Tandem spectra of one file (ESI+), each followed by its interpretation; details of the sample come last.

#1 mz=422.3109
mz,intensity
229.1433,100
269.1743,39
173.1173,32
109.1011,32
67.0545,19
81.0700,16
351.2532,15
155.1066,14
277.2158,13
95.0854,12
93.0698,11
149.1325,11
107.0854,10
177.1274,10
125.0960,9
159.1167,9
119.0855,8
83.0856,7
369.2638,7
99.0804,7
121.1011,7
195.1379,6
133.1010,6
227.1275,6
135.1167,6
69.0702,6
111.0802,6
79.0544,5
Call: Probably MG 18:1;O3, C21H40O7, as [M+NH4]+. Observed at 176 s.
Peaks: m/z 67.0545 C5H7+; m/z 69.0702 C5H9+; m/z 79.0544 C6H7+; m/z 81.0700 C6H9+; m/z 83.0856 C6H11+; m/z 93.0698 C7H9+; m/z 95.0854 C7H11+; m/z 99.0804 C6H11O+; m/z 107.0854 C8H11+; m/z 109.1011 C8H13+; m/z 111.0802 C7H11O+; m/z 119.0855 C9H11+; m/z 121.1011 C9H13+; m/z 125.0960 C8H13O+; m/z 133.1010 C10H13+; m/z 135.1167 C10H15+; m/z 149.1325 C11H17+; m/z 155.1066 C9H15O2+; m/z 159.1167 C12H15+; m/z 173.1173 C9H17O3+; m/z 177.1274 C12H17O+; m/z 195.1379 C12H19O2+; m/z 227.1275 C12H19O4+; m/z 229.1433 C12H21O4+; m/z 277.2158 C18H29O2+; m/z 351.2532 C21H35O4+ (H9NO3 lost); m/z 369.2638 C21H37O5+ (2 H2O + NH3 lost)

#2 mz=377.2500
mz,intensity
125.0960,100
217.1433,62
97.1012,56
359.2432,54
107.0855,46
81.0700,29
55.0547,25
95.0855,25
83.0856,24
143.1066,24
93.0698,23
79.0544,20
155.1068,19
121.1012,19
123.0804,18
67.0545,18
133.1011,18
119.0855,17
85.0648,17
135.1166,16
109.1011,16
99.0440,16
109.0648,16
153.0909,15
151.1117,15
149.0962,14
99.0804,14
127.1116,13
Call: Fragments with one fitting formula: 155.1068 C9H15O2+, 151.1117 C10H15O+, 149.0962 C10H13O+, 143.1066 C8H15O2+, 135.1166 C10H15+, 133.1011 C10H13+, 127.1116 C8H15O+, 125.0960 C8H13O+, 123.0804 C8H11O+, 121.1012 C9H13+, 119.0855 C9H11+, 109.1011 C8H13+, 109.0648 C7H9O+, 107.0855 C8H11+, 99.0804 C6H11O+, 99.0440 C5H7O2+, 97.1012 C7H13+, 95.0855 C7H11+, 93.0698 C7H9+, 85.0648 C5H9O+, 83.0856 C6H11+, 81.0700 C6H9+, 79.0544 C6H7+, 67.0545 C5H7+, 55.0547 C4H7+. Observed at 177 s.

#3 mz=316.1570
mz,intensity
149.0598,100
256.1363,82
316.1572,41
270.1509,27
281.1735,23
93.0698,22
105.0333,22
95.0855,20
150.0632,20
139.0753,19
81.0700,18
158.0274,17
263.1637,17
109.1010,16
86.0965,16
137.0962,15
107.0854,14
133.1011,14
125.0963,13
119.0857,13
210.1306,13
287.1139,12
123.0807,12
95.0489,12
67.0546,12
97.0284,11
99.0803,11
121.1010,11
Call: Ion C15H26NO4S+, likely [M+H]+ of C15H25NO4S; structure open. Observed at 178 s.
Peaks: m/z 67.0546 C5H7+; m/z 81.0700 C6H9+; m/z 86.0965 C5H12N+; m/z 93.0698 C7H9+; m/z 95.0489 C6H7O+; m/z 95.0855 C7H11+; m/z 97.0284 C5H5O2+; m/z 99.0803 C6H11O+; m/z 105.0333 C7H5O+; m/z 107.0854 C8H11+; m/z 109.1010 C8H13+; m/z 119.0857 C9H11+; m/z 121.1010 C9H13+; m/z 123.0807 C8H11O+; m/z 125.0963 C8H13O+; m/z 133.1011 C10H13+; m/z 137.0962 C9H13O+; m/z 139.0753 C8H11O2+; m/z 149.0598 C9H9O2+; m/z 158.0274 C6H8NO2S+; m/z 210.1306 C12H20NS+; m/z 256.1363 C13H22NO2S+ (C2H4O2 lost); m/z 316.1572 precursor

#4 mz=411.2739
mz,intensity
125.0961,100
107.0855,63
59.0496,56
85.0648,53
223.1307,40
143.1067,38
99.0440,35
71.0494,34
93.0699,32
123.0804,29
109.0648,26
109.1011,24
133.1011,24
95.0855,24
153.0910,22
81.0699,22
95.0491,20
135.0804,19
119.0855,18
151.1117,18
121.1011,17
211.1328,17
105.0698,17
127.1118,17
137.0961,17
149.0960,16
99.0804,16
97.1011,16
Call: Ion C23H39O6+, likely [M+H]+ of C23H38O6; structure open. Observed at 180 s.
Peaks: m/z 59.0496 C3H7O+; m/z 71.0494 C4H7O+; m/z 81.0699 C6H9+; m/z 85.0648 C5H9O+; m/z 93.0699 C7H9+; m/z 95.0491 C6H7O+; m/z 95.0855 C7H11+; m/z 97.1011 C7H13+; m/z 99.0440 C5H7O2+; m/z 99.0804 C6H11O+; m/z 105.0698 C8H9+; m/z 107.0855 C8H11+; m/z 109.0648 C7H9O+; m/z 109.1011 C8H13+; m/z 119.0855 C9H11+; m/z 121.1011 C9H13+; m/z 123.0804 C8H11O+; m/z 125.0961 C8H13O+; m/z 127.1118 C8H15O+; m/z 133.1011 C10H13+; m/z 135.0804 C9H11O+; m/z 137.0961 C9H13O+; m/z 143.1067 C8H15O2+; m/z 149.0960 C10H13O+; m/z 151.1117 C10H15O+; m/z 153.0910 C9H13O2+; m/z 211.1328 C12H19O3+

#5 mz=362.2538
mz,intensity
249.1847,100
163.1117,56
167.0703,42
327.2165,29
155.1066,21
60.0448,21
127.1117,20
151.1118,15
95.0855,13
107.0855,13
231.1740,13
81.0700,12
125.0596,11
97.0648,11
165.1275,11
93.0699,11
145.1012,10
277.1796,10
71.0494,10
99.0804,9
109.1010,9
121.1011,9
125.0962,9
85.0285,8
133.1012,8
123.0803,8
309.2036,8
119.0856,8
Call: Tentative composition C18H36NO6+. Observed at 180 s.
Peaks: m/z 71.0494 C4H7O+; m/z 81.0700 C6H9+; m/z 85.0285 C4H5O2+; m/z 93.0699 C7H9+; m/z 95.0855 C7H11+; m/z 97.0648 C6H9O+; m/z 99.0804 C6H11O+; m/z 107.0855 C8H11+; m/z 109.1010 C8H13+; m/z 119.0856 C9H11+; m/z 121.1011 C9H13+; m/z 123.0803 C8H11O+; m/z 125.0596 C7H9O2+; m/z 125.0962 C8H13O+; m/z 127.1117 C8H15O+; m/z 133.1012 C10H13+; m/z 145.1012 C11H13+; m/z 151.1118 C10H15O+; m/z 155.1066 C9H15O2+; m/z 163.1117 C11H15O+; m/z 165.1275 C11H17O+; m/z 167.0703 C9H11O3+; m/z 231.1740 C16H23O+; m/z 249.1847 C16H25O2+; m/z 277.1796 C17H25O3+ (CH11NO3 lost); m/z 327.2165 C18H31O5+ (H2O + NH3 lost)

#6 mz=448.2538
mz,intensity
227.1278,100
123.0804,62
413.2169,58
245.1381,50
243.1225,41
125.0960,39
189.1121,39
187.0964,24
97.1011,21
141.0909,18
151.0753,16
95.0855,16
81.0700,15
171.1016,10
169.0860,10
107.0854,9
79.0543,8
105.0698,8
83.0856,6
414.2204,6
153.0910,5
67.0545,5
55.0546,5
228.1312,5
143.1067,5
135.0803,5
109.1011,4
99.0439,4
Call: Tentative composition C21H38NO9+. Observed at 181 s.
Peaks: m/z 55.0546 C4H7+; m/z 67.0545 C5H7+; m/z 79.0543 C6H7+; m/z 81.0700 C6H9+; m/z 83.0856 C6H11+; m/z 95.0855 C7H11+; m/z 97.1011 C7H13+; m/z 105.0698 C8H9+; m/z 107.0854 C8H11+; m/z 109.1011 C8H13+; m/z 123.0804 C8H11O+; m/z 125.0960 C8H13O+; m/z 135.0803 C9H11O+; m/z 141.0909 C8H13O2+; m/z 143.1067 C8H15O2+; m/z 151.0753 C9H11O2+; m/z 153.0910 C9H13O2+; m/z 169.0860 C9H13O3+; m/z 171.1016 C9H15O3+; m/z 187.0964 C9H15O4+; m/z 189.1121 C9H17O4+; m/z 227.1278 C12H19O4+; m/z 243.1225 C12H19O5+; m/z 245.1381 C12H21O5+; m/z 413.2169 C21H33O8+ (H2O + NH3 lost)

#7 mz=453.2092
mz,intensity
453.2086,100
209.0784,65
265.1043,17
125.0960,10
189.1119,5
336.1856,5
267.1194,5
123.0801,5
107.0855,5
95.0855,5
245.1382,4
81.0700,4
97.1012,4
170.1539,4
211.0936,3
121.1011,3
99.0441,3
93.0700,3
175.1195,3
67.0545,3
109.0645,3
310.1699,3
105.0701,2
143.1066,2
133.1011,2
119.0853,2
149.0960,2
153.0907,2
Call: Ion C21H34NaO9+, likely [M+Na]+ of C21H34O9; structure open. Observed at 181 s.
Peaks: m/z 67.0545 C5H7+; m/z 81.0700 C6H9+; m/z 93.0700 C7H9+; m/z 95.0855 C7H11+; m/z 97.1012 C7H13+; m/z 99.0441 C5H7O2+; m/z 107.0855 C8H11+; m/z 109.0645 C7H9O+; m/z 121.1011 C9H13+; m/z 123.0801 C8H11O+; m/z 125.0960 C8H13O+; m/z 189.1119 C9H17O4+; m/z 209.0784 C9H14NaO4+; m/z 211.0936 C9H16NaO4+; m/z 245.1382 C12H21O5+; m/z 265.1043 C12H18NaO5+; m/z 267.1194 C12H20NaO5+; m/z 453.2086 precursor

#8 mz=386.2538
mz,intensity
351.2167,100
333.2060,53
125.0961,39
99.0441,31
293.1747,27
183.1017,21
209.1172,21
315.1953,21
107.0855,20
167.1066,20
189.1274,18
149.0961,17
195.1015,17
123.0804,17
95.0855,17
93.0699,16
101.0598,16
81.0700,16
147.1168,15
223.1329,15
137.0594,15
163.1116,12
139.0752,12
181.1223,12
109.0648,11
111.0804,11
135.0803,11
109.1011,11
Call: Tentative composition C20H36NO6+. Observed at 181 s.
Peaks: m/z 81.0700 C6H9+; m/z 93.0699 C7H9+; m/z 95.0855 C7H11+; m/z 99.0441 C5H7O2+; m/z 101.0598 C5H9O2+; m/z 107.0855 C8H11+; m/z 109.0648 C7H9O+; m/z 109.1011 C8H13+; m/z 111.0804 C7H11O+; m/z 123.0804 C8H11O+; m/z 125.0961 C8H13O+; m/z 135.0803 C9H11O+; m/z 137.0594 C8H9O2+; m/z 139.0752 C8H11O2+; m/z 147.1168 C11H15+; m/z 149.0961 C10H13O+; m/z 163.1116 C11H15O+; m/z 167.1066 C10H15O2+; m/z 181.1223 C11H17O2+; m/z 183.1017 C10H15O3+; m/z 189.1274 C13H17O+; m/z 195.1015 C11H15O3+; m/z 209.1172 C12H17O3+; m/z 223.1329 C13H19O3+; m/z 293.1747 C17H25O4+ (C3H11NO2 lost); m/z 315.1953 C20H27O3+ (H9NO3 lost); m/z 333.2060 C20H29O4+ (2 H2O + NH3 lost); m/z 351.2167 C20H31O5+ (H2O + NH3 lost)

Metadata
Source given for the study: environmental samples
Acquired on: Q Exactive
Preparation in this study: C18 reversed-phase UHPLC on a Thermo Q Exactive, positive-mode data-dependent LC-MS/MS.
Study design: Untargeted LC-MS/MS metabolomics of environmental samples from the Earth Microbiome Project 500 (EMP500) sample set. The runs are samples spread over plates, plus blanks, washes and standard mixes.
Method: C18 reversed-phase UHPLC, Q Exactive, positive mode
Project: EMP 500 Metabolomics
MassIVE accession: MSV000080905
